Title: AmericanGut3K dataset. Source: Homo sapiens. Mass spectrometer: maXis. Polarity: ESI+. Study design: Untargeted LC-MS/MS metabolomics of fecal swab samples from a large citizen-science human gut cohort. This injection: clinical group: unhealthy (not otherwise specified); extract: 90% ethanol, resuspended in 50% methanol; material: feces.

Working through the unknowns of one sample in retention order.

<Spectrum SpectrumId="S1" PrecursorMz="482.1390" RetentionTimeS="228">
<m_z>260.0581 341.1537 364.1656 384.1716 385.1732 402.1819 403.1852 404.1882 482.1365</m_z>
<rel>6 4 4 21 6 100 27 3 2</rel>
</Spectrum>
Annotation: C21H25FN3O7S+; most likely C21H24FN3O7S as [M+H]+. No structure assigned. Class: Quinolines and derivatives.
Assigned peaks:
- m/z 482.1365 precursor
- m/z 402.1819 C21H25FN3O4+
- m/z 384.1716 C21H23FN3O3+
Candidates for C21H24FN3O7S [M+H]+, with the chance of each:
- COc1c(N2CC3CCCN(S(=O)(=O)O)C3C2)c(F)cc2c(=O)c(C(=O)O)cn(C3CC3)c12 (0.50)
- COc1c(N2CC3CCCNC3C2)c(F)cc2c(=O)c(C(=O)OS(=O)(=O)O)cn(C3CC3)c12 (0.17)
- none of these (0.33)

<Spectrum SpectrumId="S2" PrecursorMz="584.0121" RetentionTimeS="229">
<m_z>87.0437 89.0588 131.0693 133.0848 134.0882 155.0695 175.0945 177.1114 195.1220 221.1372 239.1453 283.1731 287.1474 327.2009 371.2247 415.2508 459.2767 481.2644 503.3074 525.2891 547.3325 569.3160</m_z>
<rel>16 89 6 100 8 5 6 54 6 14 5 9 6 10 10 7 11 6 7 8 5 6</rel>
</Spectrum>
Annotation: By mass alone: 89.0588 C4H9O2+, 87.0437 C4H7O2+. Commonly read as 89.0588 (polyethylene glycol unit), though other structures fit. No confident formula. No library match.

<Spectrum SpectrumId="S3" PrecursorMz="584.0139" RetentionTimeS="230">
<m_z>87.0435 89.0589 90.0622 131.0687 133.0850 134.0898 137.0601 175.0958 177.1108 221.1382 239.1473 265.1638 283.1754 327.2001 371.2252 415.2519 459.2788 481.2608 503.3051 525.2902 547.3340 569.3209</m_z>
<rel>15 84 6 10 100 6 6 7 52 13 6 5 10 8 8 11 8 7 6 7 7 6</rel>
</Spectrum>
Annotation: By mass alone: 137.0601 C8H9O2+, 89.0589 C4H9O2+, 87.0435 C4H7O2+. Commonly read as 89.0589 (polyethylene glycol unit), though other structures fit. No confident formula. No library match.

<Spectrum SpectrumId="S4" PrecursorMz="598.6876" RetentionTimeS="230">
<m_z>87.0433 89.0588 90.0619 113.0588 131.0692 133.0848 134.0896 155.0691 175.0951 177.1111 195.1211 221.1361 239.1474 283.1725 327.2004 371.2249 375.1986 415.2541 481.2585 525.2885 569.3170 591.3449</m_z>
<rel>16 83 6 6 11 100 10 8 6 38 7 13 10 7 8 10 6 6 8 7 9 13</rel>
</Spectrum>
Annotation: By mass alone: 89.0588 C4H9O2+, 87.0433 C4H7O2+. Commonly read as 89.0588 (polyethylene glycol unit), though other structures fit. No confident formula. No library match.

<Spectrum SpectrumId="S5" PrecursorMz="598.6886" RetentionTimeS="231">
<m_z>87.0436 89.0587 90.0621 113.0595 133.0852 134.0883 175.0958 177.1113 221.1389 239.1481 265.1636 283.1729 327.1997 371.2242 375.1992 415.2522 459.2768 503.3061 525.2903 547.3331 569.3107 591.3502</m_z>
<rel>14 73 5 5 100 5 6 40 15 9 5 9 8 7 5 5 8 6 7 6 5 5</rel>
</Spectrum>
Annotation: By mass alone: 89.0587 C4H9O2+, 87.0436 C4H7O2+. Commonly read as 89.0587 (polyethylene glycol unit), though other structures fit. No confident formula. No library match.

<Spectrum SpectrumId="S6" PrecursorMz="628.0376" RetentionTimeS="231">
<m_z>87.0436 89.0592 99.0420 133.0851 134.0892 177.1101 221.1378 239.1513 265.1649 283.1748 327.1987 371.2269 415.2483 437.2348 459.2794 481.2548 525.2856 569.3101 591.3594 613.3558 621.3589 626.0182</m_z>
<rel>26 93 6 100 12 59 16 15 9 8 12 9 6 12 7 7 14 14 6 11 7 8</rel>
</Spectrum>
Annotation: By mass alone: 89.0592 C4H9O2+, 87.0436 C4H7O2+. Commonly read as 89.0592 (polyethylene glycol unit), though other structures fit. No confident formula. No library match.

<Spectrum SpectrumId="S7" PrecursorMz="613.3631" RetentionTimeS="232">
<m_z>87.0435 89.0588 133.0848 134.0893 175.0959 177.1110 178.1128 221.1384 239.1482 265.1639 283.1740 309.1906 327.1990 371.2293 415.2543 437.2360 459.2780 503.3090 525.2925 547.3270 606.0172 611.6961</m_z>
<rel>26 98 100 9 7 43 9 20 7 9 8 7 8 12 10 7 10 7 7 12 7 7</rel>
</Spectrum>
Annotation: By mass alone: 89.0588 C4H9O2+, 87.0435 C4H7O2+. Commonly read as 89.0588 (polyethylene glycol unit), though other structures fit. No confident formula. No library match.

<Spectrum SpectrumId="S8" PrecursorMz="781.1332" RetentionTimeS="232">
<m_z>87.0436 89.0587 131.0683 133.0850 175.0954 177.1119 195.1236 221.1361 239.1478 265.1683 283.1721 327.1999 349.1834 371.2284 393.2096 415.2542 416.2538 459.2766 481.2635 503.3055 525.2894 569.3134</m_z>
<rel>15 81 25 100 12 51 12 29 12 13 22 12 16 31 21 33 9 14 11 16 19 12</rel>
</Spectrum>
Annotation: By mass alone: 89.0587 C4H9O2+, 87.0436 C4H7O2+. Commonly read as 89.0587 (polyethylene glycol unit), though other structures fit. No confident formula. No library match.

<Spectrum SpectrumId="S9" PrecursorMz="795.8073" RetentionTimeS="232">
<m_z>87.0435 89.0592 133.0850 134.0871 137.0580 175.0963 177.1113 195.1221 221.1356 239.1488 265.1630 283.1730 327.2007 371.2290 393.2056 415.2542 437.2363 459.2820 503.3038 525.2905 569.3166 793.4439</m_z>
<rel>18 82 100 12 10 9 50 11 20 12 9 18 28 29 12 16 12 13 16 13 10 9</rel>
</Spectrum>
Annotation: By mass alone: 89.0592 C4H9O2+, 87.0435 C4H7O2+. Commonly read as 89.0592 (polyethylene glycol unit), though other structures fit. No confident formula. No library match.

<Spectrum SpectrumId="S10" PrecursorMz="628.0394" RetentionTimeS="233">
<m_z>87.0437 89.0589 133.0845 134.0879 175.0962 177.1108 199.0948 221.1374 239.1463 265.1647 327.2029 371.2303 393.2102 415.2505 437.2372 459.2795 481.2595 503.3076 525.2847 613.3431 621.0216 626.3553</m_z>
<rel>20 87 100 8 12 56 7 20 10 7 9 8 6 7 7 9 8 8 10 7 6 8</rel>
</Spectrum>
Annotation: By mass alone: 89.0589 C4H9O2+, 87.0437 C4H7O2+. Commonly read as 89.0589 (polyethylene glycol unit), though other structures fit. No confident formula. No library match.

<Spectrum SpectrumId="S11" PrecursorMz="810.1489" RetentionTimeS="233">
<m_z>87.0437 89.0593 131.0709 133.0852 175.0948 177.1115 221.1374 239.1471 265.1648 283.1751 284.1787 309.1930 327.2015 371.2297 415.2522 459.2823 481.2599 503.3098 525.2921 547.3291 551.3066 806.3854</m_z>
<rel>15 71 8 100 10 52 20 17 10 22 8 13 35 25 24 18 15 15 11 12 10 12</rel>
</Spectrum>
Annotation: By mass alone: 89.0593 C4H9O2+, 87.0437 C4H7O2+. Commonly read as 89.0593 (polyethylene glycol unit), though other structures fit. No confident formula. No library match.

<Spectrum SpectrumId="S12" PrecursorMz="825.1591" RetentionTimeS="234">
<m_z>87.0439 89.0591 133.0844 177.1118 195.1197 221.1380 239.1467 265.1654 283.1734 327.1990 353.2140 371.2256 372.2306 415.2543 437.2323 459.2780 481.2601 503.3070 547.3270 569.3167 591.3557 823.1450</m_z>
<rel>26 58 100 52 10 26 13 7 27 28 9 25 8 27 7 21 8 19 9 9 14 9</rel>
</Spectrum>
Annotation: By mass alone: 89.0591 C4H9O2+, 87.0439 C4H7O2+. Commonly read as 89.0591 (polyethylene glycol unit), though other structures fit. No confident formula. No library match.

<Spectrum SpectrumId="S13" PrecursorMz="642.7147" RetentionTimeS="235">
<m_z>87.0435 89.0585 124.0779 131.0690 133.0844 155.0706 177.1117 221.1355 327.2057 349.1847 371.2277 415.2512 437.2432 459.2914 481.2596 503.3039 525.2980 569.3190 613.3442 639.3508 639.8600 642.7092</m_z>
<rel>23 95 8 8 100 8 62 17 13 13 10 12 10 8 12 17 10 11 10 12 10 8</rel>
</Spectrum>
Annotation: By mass alone: 89.0585 C4H9O2+, 87.0435 C4H7O2+. Commonly read as 89.0585 (polyethylene glycol unit), though other structures fit. No confident formula. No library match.

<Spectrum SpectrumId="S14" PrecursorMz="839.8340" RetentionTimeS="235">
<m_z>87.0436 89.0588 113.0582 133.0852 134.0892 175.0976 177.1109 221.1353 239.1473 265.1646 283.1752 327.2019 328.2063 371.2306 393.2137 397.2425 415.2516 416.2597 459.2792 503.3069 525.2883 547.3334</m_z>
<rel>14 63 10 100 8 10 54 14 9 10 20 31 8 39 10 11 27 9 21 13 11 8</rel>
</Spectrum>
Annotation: By mass alone: 89.0588 C4H9O2+, 87.0436 C4H7O2+. Commonly read as 89.0588 (polyethylene glycol unit), though other structures fit. No confident formula. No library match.

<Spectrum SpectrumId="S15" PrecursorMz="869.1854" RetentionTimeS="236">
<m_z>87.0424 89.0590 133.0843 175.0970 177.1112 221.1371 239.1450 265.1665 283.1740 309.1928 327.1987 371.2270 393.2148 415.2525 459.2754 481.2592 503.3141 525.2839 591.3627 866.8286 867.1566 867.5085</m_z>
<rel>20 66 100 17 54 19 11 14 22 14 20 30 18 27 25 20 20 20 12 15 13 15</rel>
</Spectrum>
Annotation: By mass alone: 89.0590 C4H9O2+, 87.0424 C4H7O2+. Commonly read as 89.0590 (polyethylene glycol unit), though other structures fit. No confident formula. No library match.

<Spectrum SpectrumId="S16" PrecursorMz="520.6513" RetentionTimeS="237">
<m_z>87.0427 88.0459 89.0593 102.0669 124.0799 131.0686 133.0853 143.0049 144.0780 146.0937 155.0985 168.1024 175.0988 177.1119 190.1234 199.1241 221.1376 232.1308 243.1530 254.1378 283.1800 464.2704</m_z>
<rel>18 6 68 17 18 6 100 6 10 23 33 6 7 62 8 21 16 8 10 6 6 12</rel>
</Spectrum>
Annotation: By mass alone: 89.0593 C4H9O2+, 87.0427 C4H7O2+. Commonly read as 89.0593 (polyethylene glycol unit), though other structures fit. No confident formula. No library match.

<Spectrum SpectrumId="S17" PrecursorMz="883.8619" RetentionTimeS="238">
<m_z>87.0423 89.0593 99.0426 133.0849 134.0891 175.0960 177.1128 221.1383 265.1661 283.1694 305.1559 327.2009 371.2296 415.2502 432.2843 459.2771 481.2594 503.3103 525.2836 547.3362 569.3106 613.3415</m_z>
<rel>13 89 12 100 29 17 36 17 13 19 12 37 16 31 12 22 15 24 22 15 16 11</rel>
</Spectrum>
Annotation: By mass alone: 89.0593 C4H9O2+, 87.0423 C4H7O2+. Commonly read as 89.0593 (polyethylene glycol unit), though other structures fit. No confident formula. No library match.

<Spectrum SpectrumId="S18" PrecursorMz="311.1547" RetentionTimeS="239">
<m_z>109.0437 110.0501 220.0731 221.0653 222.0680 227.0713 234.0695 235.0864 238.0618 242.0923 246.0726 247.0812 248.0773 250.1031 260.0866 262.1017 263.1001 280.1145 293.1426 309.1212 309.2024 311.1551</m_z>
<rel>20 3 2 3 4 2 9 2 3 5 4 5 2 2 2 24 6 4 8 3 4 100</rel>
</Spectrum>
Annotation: [M+H]+ of C19H19FN2O, probably N-desmethyl-citalopram, CNCCCC1(c2ccc(F)cc2)OCc2cc(C#N)ccc21. This scan alone may not settle the call.
Assigned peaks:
- m/z 311.1551 precursor
- m/z 293.1426 C19H18FN2+
- m/z 262.1017 C18H13FN+
- m/z 250.1031 C17H13FN+
- m/z 235.0864 C15H11N2O+
- m/z 234.0695 C16H9FN+
- m/z 220.0731 C15H10NO+
- m/z 109.0437 C7H6F+ fluorobenzyl
Candidates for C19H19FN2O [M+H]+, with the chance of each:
- N-desmethyl-citalopram, CNCCCC1(c2ccc(F)cc2)OCc2cc(C#N)ccc21 (0.73)
- [C-]#[N+]c1ccc2c(c1)COC2(CCCNC)c1ccc(F)cc1 (0.13)
- none of these (0.14)

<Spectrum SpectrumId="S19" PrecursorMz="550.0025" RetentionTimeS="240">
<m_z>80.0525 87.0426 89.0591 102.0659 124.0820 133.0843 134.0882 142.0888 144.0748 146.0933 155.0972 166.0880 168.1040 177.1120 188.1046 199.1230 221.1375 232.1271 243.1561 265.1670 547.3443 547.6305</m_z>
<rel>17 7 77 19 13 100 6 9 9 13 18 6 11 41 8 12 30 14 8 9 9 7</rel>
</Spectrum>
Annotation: By mass alone: 144.0748 C5H10N3O2+, 89.0591 C4H9O2+, 87.0426 C4H7O2+. Commonly read as 89.0591 (polyethylene glycol unit), though other structures fit. No confident formula. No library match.

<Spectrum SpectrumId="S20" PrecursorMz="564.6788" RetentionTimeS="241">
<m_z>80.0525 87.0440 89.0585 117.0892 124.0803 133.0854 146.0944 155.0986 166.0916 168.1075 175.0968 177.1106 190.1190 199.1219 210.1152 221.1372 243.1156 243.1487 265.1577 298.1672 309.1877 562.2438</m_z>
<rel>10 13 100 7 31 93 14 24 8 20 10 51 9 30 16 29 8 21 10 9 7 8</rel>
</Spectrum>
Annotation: By mass alone: 89.0585 C4H9O2+, 87.0440 C4H7O2+. Commonly read as 89.0585 (polyethylene glycol unit), though other structures fit. No confident formula. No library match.

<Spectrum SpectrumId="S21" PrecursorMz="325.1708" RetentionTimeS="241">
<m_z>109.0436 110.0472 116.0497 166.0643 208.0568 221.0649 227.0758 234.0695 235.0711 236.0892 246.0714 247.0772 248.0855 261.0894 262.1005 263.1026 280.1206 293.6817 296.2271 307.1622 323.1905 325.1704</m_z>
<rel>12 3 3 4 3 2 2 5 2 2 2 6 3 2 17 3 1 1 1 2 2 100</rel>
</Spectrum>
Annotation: Tentatively Citalopram, CN(C)CCCC1(c2ccc(F)cc2)OCc2cc(C#N)ccc21 (C20H21FN2O, [M+H]+). Class: Benzene and substituted derivatives. This scan alone may not settle the call.
Assigned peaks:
- m/z 325.1704 precursor
- m/z 262.1005 C18H13FN+
- m/z 248.0855 C17H11FN+
- m/z 109.0436 C7H6F+
Candidates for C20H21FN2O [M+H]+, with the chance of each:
- Citalopram, CN(C)CCCC1(c2ccc(F)cc2)OCc2cc(C#N)ccc21 (0.54)
- CN(C)CCCC1(c2cccc(F)c2)OCc2cc(C#N)ccc21 (0.10)
- CN(C)CCCC1(c2ccc(F)cc2)OCc2ccc(C#N)cc21 (0.04)
- none of these (0.32)

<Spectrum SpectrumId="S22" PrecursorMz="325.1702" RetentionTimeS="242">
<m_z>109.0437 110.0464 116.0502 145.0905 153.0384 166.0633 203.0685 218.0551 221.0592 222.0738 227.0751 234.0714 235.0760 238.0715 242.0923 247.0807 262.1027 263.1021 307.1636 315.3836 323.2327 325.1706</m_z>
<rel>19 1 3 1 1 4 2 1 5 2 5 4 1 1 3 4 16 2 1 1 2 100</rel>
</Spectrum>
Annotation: Tentatively Citalopram, CN(C)CCCC1(c2ccc(F)cc2)OCc2cc(C#N)ccc21 (C20H21FN2O, [M+H]+). Class: Benzene and substituted derivatives.
Assigned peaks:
- m/z 325.1706 precursor
- m/z 262.1027 C18H13FN+
- m/z 166.0633 C12H8N+
- m/z 116.0502 C5H7FNO+
- m/z 109.0437 C7H6F+
Candidates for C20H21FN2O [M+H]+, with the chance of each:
- Citalopram, CN(C)CCCC1(c2ccc(F)cc2)OCc2cc(C#N)ccc21 (0.56)
- CN(C)CCCC1(c2cccc(F)c2)OCc2cc(C#N)ccc21 (0.08)
- none of these (0.36)
